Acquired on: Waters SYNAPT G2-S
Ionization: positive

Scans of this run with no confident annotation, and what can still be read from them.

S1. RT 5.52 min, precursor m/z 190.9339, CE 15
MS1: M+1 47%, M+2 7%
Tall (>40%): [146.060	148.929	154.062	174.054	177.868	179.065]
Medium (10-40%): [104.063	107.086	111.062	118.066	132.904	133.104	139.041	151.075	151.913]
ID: Formula: undetermined. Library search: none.

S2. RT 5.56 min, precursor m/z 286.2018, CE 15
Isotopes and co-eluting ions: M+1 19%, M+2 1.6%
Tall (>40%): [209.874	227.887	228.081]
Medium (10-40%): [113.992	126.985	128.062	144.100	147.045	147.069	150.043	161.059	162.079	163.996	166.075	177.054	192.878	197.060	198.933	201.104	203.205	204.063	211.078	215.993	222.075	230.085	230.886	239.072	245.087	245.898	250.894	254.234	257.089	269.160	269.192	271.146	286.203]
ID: Tentative composition C15H28NO4+. A better scan would help confirm this. Some main peaks are unassigned, so the spectrum may be mixed.

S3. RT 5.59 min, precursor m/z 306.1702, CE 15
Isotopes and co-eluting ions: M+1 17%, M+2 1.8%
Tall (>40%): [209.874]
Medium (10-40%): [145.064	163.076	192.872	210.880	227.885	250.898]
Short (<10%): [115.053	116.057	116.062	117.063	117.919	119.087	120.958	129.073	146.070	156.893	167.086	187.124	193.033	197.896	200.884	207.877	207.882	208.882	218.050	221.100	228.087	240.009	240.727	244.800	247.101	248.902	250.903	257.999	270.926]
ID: Tentative composition C17H24NO4+. A better scan would help confirm this. Some main peaks are unassigned, so the spectrum may be mixed.

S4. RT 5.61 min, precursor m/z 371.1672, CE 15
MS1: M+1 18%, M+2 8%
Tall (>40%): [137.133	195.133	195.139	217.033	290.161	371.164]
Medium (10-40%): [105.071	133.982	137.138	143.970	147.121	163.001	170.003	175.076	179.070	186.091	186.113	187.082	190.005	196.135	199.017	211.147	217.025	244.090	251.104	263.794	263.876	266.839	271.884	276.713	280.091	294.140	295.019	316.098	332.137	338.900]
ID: Tentative composition C16H28NaO8+. A better scan would help confirm this. Some main peaks are unassigned, so the spectrum may be mixed.

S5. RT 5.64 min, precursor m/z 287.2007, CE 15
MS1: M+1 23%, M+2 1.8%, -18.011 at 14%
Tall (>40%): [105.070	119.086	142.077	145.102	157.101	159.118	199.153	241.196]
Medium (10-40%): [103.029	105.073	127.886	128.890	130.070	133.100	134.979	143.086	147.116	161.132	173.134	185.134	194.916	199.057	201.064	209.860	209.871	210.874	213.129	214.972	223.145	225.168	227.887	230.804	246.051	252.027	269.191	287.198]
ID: Mass differences fit H2O to 269.191, CH2O2 to 241.196. Ion formula C19H27O2+; adduct and structure open. Some main peaks are unassigned, so the spectrum may be mixed.

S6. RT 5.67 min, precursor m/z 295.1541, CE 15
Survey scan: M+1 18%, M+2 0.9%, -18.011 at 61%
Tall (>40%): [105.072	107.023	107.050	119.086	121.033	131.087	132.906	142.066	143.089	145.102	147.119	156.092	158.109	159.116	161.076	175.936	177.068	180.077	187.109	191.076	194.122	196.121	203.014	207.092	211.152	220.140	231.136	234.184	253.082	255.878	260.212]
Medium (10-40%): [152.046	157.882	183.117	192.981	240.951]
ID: Tentative composition C16H23O5+. Some main peaks are unassigned, so the spectrum may be mixed.

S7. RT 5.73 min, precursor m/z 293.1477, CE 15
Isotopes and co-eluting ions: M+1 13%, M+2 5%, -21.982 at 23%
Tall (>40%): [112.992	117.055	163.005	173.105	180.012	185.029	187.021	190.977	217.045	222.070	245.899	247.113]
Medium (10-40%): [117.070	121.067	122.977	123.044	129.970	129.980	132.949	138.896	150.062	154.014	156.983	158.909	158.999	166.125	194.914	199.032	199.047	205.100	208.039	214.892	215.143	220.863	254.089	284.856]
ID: Ion formula C13H22N2NaO4+; adduct and structure open. A better scan would help confirm this. Some main peaks are unassigned, so the spectrum may be mixed.

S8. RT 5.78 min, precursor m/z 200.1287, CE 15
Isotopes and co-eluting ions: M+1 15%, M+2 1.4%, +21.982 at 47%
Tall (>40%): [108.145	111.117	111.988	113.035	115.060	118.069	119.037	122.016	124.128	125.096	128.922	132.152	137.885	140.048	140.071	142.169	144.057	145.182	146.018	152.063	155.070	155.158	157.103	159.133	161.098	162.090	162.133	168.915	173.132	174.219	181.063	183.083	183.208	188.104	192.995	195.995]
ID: Mass differences fit C2H7N to 155.070, C2H5NO2 to 125.096. Tentative composition C10H18NO3+. A better scan would help confirm this. Some main peaks are unassigned, so the spectrum may be mixed.

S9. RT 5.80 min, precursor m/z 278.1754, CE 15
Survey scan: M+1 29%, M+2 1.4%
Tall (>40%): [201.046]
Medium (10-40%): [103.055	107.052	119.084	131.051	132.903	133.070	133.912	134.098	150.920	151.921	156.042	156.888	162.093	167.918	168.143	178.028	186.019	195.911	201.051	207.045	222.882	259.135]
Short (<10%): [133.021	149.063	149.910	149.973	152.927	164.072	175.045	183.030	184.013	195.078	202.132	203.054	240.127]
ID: Tentative composition C16H24NO3+. Some main peaks are unassigned, so the spectrum may be mixed.

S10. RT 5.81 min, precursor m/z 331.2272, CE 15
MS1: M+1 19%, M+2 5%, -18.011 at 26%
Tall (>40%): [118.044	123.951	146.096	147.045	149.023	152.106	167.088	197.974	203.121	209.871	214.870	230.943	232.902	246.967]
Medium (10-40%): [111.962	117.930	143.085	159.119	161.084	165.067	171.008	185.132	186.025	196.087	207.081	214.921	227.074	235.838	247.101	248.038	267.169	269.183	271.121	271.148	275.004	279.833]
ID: Ion formula C21H31O3+; adduct and structure open. A better scan would help confirm this. Some main peaks are unassigned, so the spectrum may be mixed.

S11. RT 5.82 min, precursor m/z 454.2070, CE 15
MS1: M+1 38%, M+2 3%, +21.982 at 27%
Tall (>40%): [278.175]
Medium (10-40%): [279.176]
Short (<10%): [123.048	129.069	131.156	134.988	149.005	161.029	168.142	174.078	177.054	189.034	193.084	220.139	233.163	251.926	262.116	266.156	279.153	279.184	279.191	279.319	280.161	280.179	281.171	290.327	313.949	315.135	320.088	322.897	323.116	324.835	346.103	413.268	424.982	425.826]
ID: Mass differences fit C6H8O6 to 278.175. Likely formula C22H31NO9 ([M+H]+, ion C22H32NO9+). A better scan would help confirm this.
Candidates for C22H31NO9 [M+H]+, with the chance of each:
- 0.09 O=C(O)C1OC(Oc2cc(CCCCC(=O)N3CCCCC3)ccc2O)C(O)C(O)C1O (in silico)
- 0.07 O=C(O)C1OC(Oc2ccc(CCCCC(=O)N3CCCCC3)cc2O)C(O)C(O)C1O (in silico)
- 0.84 other

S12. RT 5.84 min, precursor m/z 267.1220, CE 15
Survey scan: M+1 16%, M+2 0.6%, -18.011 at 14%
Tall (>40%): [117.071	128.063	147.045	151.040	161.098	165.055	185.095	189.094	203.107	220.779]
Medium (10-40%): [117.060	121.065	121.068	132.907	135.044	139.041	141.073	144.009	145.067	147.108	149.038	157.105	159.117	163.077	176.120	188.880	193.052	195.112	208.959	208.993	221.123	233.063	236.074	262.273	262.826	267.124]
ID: Mass differences fit CH2O2 + H2O to 203.107, C6H10O4 to 121.065. Tentative composition C14H19O5+. Some main peaks are unassigned, so the spectrum may be mixed.

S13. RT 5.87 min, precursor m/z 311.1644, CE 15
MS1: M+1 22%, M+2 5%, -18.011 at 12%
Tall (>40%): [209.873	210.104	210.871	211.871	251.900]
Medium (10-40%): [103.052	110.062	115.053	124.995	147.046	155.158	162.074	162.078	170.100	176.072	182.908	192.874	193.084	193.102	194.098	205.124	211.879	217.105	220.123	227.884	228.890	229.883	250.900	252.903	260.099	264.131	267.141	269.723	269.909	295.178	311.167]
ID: Tentative composition C20H23O3+. A better scan would help confirm this. Some main peaks are unassigned, so the spectrum may be mixed.

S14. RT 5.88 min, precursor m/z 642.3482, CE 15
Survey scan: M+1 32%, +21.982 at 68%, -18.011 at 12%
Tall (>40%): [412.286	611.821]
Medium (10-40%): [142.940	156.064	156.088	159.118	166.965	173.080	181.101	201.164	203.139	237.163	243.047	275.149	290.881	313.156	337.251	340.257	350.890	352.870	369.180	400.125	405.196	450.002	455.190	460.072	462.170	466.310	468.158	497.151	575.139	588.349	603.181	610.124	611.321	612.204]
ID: Ion formula C32H52NO12+; adduct and structure open. A better scan would help confirm this.

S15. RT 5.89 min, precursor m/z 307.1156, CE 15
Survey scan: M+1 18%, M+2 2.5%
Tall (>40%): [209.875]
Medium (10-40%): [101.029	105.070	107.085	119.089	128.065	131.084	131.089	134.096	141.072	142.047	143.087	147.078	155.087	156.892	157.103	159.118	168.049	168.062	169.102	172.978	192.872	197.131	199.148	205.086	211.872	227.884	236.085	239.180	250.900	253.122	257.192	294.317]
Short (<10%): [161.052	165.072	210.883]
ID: Mass differences fit C6H8O6 to 131.084. Small ions: 155.087 C12H11+, 143.087 C11H11+, 105.070 C8H9+. Formula: undetermined. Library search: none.

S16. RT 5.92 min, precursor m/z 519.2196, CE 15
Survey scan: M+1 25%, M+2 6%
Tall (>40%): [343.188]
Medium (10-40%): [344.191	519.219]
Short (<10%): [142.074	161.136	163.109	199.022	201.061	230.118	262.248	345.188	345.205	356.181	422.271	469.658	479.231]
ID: Mass differences fit C6H8O6 to 343.188. Likely formula C25H36O10 ([M+Na]+, ion C25H36NaO10+).
